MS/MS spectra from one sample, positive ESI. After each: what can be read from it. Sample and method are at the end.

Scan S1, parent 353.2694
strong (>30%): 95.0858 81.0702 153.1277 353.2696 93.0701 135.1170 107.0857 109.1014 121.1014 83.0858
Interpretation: A weak lead: MG 18:2;O, C21H38O5, [M+H-H2O]+. Elutes at 6.0 min.
Peaks: 353.2696 precursor; 153.1277 C10H17O+; 135.1170 C10H15+; 121.1014 C9H13+; 109.1014 C8H13+; 107.0857 C8H11+; 95.0858 C7H11+; 93.0701 C7H9+; 83.0858 C6H11+; 81.0702 C6H9+

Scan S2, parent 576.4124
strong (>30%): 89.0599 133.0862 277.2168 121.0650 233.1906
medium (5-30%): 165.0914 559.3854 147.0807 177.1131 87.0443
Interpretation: Tentatively Anapoe-X-114, CC(C)(C)CC(C)(C)c1ccc(OCCOCCOCCOCCOCCOCCOCCOCCO)cc1 (C30H54O9, [M+NH4]+). Elutes at 6.0 min.
Ranked candidates for C30H54O9 [M+NH4]+: 0.53 Anapoe-X-114, CC(C)(C)CC(C)(C)c1ccc(OCCOCCOCCOCCOCCOCCOCCOCCO)cc1; 0.11 CCCCCCCCc1ccc(OCCOCCOCCOCCOCCOCCOCCOCCO)cc1; 0.36 something else
Peaks: 559.3854 C30H55O9+; 277.2168 C18H29O2+; 233.1906 C16H25O+; 177.1131 C8H17O4+; 165.0914 C10H13O2+; 147.0807 C10H11O+; 133.0862 C6H13O3+; 121.0650 C8H9O+; 89.0599 C4H9O2+; 87.0443 C4H7O2+

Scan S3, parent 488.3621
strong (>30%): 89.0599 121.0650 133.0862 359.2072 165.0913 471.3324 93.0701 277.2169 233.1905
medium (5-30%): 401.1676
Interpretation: Tentatively CC(C)(C)CC(C)(C)c1ccc(OCCOCCOCCOCCOCCOCCO)cc1 (C26H46O7, [M+NH4]+). Likely class: Benzene and substituted derivatives. Elutes at 6.0 min.
Ranked candidates for C26H46O7 [M+NH4]+: 0.51 CC(C)(C)CC(C)(C)c1ccc(OCCOCCOCCOCCOCCOCCO)cc1; 0.49 something else
Peaks: 471.3324 C26H47O7+; 359.2072 C18H31O7+; 233.1905 C16H25O+; 165.0913 C10H13O2+; 121.0650 C8H9O+; 93.0701 C7H9+

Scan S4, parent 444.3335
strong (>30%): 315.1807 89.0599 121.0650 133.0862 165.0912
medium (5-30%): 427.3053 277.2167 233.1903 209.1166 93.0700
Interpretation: Likely CC(C)(C)CC(C)(C)c1ccc(OCCOCCOCCOCCOCCO)cc1 (C24H42O6, [M+NH4]+). Likely class: Benzene and substituted derivatives. Elutes at 6.1 min.
Ranked candidates for C24H42O6 [M+NH4]+: 0.75 CC(C)(C)CC(C)(C)c1ccc(OCCOCCOCCOCCOCCO)cc1; 0.25 something else
Peaks: 427.3053 C24H43O6+; 315.1807 C16H27O6+ from *c1ccc(OCCOCCOCCOCCOCCO)cc1; 233.1903 C16H25O+ from *CCOc1ccc(C(C)(C)CC(C)(C)C)cc1; 165.0912 C10H13O2+; 121.0650 C8H9O+; 93.0700 C7H9+

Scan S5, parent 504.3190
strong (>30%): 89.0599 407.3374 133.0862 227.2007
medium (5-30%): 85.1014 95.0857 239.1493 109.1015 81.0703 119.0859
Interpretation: Tentative composition C22H50NO9S+. A better scan would help confirm this. Elutes at 6.1 min.
Ranked candidates for C22H46O9S [M+NH4]+: 0.46 C12-alkyl-5-ethoxy-sulfate, CCCCCCCCCCCCOCCOCCOCCOCCOCCOS(=O)(=O)O; 0.54 something else
Peaks: 407.3374 C22H47O6+; 239.1493 C10H23O6+; 227.2007 C14H27O2+; 133.0862 C6H13O3+; 119.0859 C9H11+; 109.1015 C8H13+; 95.0857 C7H11+; 89.0599 C4H9O2+; 85.1014 C6H13+; 81.0703 C6H9+

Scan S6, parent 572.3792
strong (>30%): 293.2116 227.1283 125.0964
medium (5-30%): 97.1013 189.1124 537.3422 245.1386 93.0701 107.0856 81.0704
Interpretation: Ion C30H54NO9+, likely [M+NH4]+ of C30H50O9; structure open. Elutes at 6.1 min.
Peaks: 537.3422 C30H49O8+; 293.2116 C18H29O3+; 245.1386 C12H21O5+; 227.1283 C12H19O4+; 189.1124 C9H17O4+; 125.0964 C8H13O+; 107.0856 C8H11+; 97.1013 C7H13+; 93.0701 C7H9+; 81.0704 C6H9+

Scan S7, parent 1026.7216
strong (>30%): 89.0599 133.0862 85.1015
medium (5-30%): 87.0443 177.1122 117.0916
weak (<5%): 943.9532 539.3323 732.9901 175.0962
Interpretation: Tentative composition C49H104NO20+. Elutes at 6.1 min.
Ranked candidates for C49H100O20 [M+NH4]+: 0.45 CCCCCCCCCCCOCCOCCOCCOCCOCCOCCOCCOCCOCCOCCOCCOCCOCCOCCOCCOCCOCCOCCOCCO; 0.55 something else
Peaks: 177.1122 C8H17O4+; 133.0862 C6H13O3+; 117.0916 C6H13O2+; 89.0599 C4H9O2+; 87.0443 C4H7O2+; 85.1015 C6H13+

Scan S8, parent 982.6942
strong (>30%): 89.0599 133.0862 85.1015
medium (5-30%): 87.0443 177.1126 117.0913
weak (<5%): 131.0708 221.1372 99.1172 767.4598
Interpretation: Ion C47H100NO19+, likely [M+NH4]+ of C47H96O19; structure open. Elutes at 6.1 min.
Ranked candidates for C47H96O19 [M+NH4]+: 0.44 CCCCCCCCCCCOCCOCCOCCOCCOCCOCCOCCOCCOCCOCCOCCOCCOCCOCCOCCOCCOCCOCCO; 0.56 something else
Peaks: 177.1126 C8H17O4+; 133.0862 C6H13O3+; 117.0913 C6H13O2+; 89.0599 C4H9O2+; 87.0443 C4H7O2+; 85.1015 C6H13+

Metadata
Source given for the study: Homo sapiens
Instrument: Q Exactive
Material: surface swab
Extract: ethanol
Setting: house
Title: Homechem LCMS data
Keywords: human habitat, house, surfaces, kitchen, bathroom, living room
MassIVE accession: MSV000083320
